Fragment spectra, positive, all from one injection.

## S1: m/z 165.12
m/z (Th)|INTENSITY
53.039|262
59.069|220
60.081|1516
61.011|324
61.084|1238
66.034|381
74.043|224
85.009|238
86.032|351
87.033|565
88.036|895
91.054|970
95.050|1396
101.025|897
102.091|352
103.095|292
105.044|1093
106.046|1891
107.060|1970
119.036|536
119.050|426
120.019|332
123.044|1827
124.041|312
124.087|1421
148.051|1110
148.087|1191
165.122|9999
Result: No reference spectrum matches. Formula: undetermined. tR 11.1 min.

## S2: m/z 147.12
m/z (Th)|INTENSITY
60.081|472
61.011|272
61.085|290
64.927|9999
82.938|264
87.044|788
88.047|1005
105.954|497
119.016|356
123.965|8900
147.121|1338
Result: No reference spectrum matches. Formula: undetermined. tR 11.1 min.

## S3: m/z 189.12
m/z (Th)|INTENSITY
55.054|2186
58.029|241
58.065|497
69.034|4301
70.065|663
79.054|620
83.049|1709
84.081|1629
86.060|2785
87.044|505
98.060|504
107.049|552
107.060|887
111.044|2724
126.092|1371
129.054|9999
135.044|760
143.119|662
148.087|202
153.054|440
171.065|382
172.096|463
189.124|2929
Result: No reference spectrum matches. Formula: undetermined. tR 11.2 min.

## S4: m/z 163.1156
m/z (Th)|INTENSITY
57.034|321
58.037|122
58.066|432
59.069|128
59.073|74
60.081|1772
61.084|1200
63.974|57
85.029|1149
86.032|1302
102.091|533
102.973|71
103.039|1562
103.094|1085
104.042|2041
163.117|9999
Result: Ion formula C7H16NO3+; adduct and structure open. Class: Organonitrogen compounds. The selected precursor is its M+1 isotope peak. tR 11.1 min.

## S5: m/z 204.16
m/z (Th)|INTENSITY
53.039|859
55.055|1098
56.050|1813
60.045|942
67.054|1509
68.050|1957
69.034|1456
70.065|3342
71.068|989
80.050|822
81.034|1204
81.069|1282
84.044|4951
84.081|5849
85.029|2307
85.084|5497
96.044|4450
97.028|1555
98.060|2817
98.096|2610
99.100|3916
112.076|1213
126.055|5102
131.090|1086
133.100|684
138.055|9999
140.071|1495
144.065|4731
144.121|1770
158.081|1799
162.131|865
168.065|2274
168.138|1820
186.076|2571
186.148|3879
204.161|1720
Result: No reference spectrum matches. Formula: undetermined. Fragments with one fitting formula: 98.096 C6H12N+, 84.081 C5H10N+, 70.065 C4H8N+, 60.045 C2H6NO+, 56.050 C3H6N+, 55.055 C4H7+. tR 11.2 min.

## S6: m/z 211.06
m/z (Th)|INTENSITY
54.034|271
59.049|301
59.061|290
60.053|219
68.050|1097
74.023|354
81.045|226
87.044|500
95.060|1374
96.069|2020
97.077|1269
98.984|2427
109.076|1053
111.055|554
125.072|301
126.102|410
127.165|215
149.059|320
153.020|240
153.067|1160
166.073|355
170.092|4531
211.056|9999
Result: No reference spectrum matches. Formula: undetermined. Fragments with one fitting formula: 95.060 C5H7N2+, 87.044 C4H7O2+, 74.023 C2H4NO2+, 68.050 C4H6N+, 59.061 C2H7N2+, 59.049 C3H7O+, 54.034 C3H4N+. tR 11.1 min.

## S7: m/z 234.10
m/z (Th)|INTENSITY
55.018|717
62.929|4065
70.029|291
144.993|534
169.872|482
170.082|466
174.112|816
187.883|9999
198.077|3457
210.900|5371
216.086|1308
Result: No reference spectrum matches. Formula: undetermined. Fragments with one fitting formula: 55.018 C3H3O+. tR 11.1 min.

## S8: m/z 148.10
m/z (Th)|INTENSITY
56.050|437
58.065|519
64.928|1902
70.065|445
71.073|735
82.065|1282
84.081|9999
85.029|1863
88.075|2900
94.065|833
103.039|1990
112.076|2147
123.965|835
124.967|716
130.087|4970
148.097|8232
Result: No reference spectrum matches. Formula: undetermined. Fragments with one fitting formula: 94.065 C6H8N+, 82.065 C5H8N+. tR 11.1 min.

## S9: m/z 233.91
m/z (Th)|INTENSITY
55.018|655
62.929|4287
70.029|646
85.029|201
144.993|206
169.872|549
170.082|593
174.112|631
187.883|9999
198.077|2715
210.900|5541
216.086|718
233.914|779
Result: Reads as inorganic or metal-containing ion. tR 11.1 min.

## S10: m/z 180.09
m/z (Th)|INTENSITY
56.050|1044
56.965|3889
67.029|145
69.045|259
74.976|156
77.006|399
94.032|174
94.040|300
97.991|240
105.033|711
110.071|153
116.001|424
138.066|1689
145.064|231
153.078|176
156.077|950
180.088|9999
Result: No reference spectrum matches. Formula: undetermined. Fragments with one fitting formula: 69.045 C3H5N2+, 56.050 C3H6N+. tR 11.1 min.

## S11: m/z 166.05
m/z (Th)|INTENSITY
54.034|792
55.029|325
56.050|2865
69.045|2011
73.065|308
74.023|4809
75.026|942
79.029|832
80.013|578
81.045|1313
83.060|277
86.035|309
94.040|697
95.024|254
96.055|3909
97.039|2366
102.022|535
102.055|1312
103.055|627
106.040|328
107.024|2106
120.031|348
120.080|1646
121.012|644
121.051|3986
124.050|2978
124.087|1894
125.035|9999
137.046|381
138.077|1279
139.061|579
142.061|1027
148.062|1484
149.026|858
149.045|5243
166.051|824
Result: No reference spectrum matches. Formula: undetermined. Fragments with one fitting formula: 125.035 C5H5N2O2+, 124.050 C5H6N3O+, 121.051 C5H5N4+, 107.024 C5H3N2O+, 103.055 C8H7+, 102.055 C4H8NO2+, 97.039 C4H5N2O+, 96.055 C4H6N3+, 94.040 C4H4N3+, 80.013 C4H2NO+, 74.023 C2H4NO2+, 54.034 C3H4N+. tR 11.2 min.

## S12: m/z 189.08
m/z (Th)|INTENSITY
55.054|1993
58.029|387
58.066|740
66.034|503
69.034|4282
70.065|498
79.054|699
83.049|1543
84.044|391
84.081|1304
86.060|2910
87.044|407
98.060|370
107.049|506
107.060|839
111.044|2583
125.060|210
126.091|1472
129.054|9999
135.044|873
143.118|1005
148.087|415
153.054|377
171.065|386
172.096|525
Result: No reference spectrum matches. Formula: undetermined. Fragments with one fitting formula: 126.091 C7H12NO+, 86.060 C4H8NO+, 84.081 C5H10N+, 83.049 C5H7O+, 79.054 C6H7+, 69.034 C4H5O+, 66.034 C4H4N+, 58.066 C3H8N+, 55.054 C4H7+. tR 11.2 min.

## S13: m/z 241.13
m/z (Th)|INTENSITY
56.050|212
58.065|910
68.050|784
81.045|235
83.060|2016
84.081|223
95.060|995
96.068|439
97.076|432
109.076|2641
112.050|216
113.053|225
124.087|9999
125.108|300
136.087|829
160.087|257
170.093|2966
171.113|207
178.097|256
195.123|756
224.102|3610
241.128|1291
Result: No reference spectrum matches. Formula: undetermined. Fragments with one fitting formula: 170.093 C7H12N3O2+, 124.087 C6H10N3+, 109.076 C6H9N2+, 95.060 C5H7N2+, 83.060 C4H7N2+, 68.050 C4H6N+, 58.065 C3H8N+. tR 11.2 min.

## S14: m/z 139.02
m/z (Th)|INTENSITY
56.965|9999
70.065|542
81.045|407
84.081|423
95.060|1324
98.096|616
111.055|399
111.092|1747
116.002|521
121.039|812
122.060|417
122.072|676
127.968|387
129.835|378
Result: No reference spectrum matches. Formula: undetermined. tR 11.1 min.

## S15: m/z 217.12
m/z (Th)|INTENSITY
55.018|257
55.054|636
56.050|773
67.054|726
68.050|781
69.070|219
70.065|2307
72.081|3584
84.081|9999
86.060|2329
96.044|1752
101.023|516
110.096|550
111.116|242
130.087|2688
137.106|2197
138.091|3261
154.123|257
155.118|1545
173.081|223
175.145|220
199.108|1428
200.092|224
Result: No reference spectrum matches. Formula: undetermined. Fragments with one fitting formula: 138.091 C8H12NO+, 130.087 C6H12NO2+, 101.023 C4H5O3+, 96.044 C5H6NO+, 86.060 C4H8NO+, 84.081 C5H10N+, 72.081 C4H10N+, 70.065 C4H8N+, 68.050 C4H6N+, 67.054 C5H7+, 56.050 C3H6N+, 55.054 C4H7+. tR 11.1 min.

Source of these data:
Organism or sample type: Homo sapiens
Mass spectrometer: Q Exactive
Smoking: NonSmoker
Extract: chloroform/methanol/water (1:3:1)
Clinical group: resistant hypertension patients
Method: pHILIC, Q Exactive, positive mode MS/MS
Material: urine
Project: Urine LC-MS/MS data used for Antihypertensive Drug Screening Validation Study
